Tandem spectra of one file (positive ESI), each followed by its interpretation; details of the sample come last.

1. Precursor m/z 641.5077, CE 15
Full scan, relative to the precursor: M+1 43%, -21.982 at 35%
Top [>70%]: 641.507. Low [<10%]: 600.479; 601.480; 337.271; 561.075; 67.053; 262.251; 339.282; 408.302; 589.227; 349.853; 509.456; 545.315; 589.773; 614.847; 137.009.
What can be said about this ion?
No formula scored well. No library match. Eluted at 808 s.

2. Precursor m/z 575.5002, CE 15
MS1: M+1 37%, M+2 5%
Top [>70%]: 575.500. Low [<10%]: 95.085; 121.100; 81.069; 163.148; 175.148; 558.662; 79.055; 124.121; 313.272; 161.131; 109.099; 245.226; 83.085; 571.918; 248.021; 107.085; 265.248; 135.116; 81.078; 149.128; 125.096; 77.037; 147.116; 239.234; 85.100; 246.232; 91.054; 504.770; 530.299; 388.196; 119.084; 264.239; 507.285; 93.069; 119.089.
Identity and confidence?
Ion formula probably C37H67O4+. This spectrum alone may not be enough to confirm it. (p = 0.53). Eluted at 808 s.
Peak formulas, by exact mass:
m/z 77.037 C6H5+
m/z 79.055 C6H7+
m/z 81.069 C6H9+
m/z 83.085 C6H11+
m/z 85.100 C6H13+
m/z 91.054 C7H7+
m/z 93.069 C7H9+
m/z 95.085 C7H11+
m/z 107.085 C8H11+
m/z 109.099 C8H13+
m/z 119.084 C9H11+
m/z 121.100 C9H13+
m/z 125.096 C8H13O+
m/z 135.116 C10H15+
m/z 147.116 C11H15+
m/z 161.131 C12H17+
m/z 163.148 C12H19+
m/z 175.148 C13H19+
m/z 239.234 C16H31O+
m/z 245.226 C18H29+
m/z 313.272 C19H37O3+
m/z 575.500 C37H67O4+ (precursor)

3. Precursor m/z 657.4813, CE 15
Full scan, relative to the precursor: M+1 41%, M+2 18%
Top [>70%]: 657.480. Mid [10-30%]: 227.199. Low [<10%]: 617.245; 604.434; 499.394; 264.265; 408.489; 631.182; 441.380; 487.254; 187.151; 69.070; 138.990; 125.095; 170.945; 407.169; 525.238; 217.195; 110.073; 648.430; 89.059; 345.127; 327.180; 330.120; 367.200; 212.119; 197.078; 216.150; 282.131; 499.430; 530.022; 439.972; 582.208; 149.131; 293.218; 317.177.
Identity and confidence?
No formula scored well. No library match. Eluted at 808 s.

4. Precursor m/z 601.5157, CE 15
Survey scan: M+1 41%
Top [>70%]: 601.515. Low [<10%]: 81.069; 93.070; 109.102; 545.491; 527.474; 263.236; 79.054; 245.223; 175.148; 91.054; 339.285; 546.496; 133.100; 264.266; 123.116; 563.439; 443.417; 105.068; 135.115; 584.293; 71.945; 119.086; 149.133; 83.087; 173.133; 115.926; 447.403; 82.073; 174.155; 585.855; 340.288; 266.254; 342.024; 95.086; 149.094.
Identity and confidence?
Tentative formulas, best first: C39H69O4+, score 0.58; C34H69N2O6+, score 0.16. The first would be C39H68O4 as [M+H]+. If C39H69O4+: fragments: 545.491 C36H65O3+, 527.474 C36H63O2+, 339.285 C21H39O3+, 263.236 C18H31O+, 245.223 C18H29+, 175.148 C13H19+, 173.133 C13H17+, 149.133 C11H17+, 149.094 C10H13O+, 135.115 C10H15+, 133.100 C10H13+, 123.116 C9H15+, 119.086 C9H11+, 109.102 C8H13+, 105.068 C8H9+, 95.086 C7H11+, 93.070 C7H9+, 91.054 C7H7+, 83.087 C6H11+, 81.069 C6H9+, 79.054 C6H7+. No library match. Eluted at 810 s.

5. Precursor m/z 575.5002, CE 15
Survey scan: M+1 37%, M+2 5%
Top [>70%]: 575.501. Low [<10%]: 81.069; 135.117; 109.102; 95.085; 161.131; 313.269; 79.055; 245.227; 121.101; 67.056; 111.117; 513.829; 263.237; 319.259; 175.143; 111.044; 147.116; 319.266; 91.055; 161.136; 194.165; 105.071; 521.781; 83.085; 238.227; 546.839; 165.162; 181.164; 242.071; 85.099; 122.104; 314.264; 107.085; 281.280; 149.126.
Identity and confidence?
Tentative formulas, best first: C37H67O4+, score 0.74; C35H68NaO4+, score 0.10. If C37H67O4+: fragments: 319.259 C21H35O2+, 313.269 C19H37O3+, 281.280 C19H37O+, 263.237 C18H31O+, 245.227 C18H29+, 165.162 C12H21+, 161.131 C12H17+, 147.116 C11H15+, 135.117 C10H15+, 121.101 C9H13+, 111.117 C8H15+, 111.044 C6H7O2+, 109.102 C8H13+, 107.085 C8H11+, 105.071 C8H9+, 95.085 C7H11+, 91.055 C7H7+, 85.099 C6H13+, 83.085 C6H11+, 81.069 C6H9+, 79.055 C6H7+, 67.056 C5H7+. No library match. Eluted at 809 s.

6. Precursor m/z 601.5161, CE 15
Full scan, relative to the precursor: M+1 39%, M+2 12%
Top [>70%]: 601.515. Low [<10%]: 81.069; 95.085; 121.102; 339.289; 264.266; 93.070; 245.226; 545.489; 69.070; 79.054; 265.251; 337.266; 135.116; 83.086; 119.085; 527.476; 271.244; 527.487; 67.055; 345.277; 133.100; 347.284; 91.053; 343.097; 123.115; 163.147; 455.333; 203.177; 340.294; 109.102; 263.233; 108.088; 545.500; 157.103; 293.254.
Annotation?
Tentative formulas, best first: C34H69N2O6+, score 0.21. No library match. Eluted at 808 s.

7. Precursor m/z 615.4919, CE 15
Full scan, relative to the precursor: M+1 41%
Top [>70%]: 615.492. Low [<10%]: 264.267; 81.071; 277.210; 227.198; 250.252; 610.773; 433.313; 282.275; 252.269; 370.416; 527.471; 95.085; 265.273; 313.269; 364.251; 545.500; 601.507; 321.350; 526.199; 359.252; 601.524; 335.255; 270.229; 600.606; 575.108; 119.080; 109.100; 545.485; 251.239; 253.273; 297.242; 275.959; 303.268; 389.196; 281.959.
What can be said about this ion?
Tentative formulas, best first: C34H67N2O7+, score 0.24. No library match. Eluted at 810 s.

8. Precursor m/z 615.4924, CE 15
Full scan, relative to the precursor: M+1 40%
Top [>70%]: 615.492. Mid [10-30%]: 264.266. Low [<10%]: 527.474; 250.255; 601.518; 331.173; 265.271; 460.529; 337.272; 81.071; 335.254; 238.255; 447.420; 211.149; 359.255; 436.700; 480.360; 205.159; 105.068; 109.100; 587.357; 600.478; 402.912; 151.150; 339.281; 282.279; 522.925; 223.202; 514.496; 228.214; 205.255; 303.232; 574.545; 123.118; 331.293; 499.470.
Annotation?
Tentative formulas, best first: C34H67N2O7+, score 0.14. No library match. Eluted at 808 s.

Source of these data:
Acquired on: Waters SYNAPT G2-S
